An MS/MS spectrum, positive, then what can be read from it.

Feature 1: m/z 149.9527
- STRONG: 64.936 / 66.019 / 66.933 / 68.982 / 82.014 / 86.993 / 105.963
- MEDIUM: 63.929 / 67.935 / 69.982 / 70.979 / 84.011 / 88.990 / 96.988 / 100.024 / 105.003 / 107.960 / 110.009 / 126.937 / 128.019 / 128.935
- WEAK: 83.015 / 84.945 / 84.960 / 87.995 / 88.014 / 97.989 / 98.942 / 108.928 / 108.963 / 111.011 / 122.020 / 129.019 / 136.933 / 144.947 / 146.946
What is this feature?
Losses from the precursor: CO2 to 105.963. No confident formula. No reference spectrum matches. Retention time: 122 s.

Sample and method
Source: Pseudomonas fluorescens
Instrument: maXis
Preparation in this study: Cultures grown in DMBgly, KsB, MM9 or R4 media; extracts analysed by LC-MS/MS on a maXis qTOF.
Run details: medium: DMBgly; strain: Pf0-1 LK194 Gac+
Study: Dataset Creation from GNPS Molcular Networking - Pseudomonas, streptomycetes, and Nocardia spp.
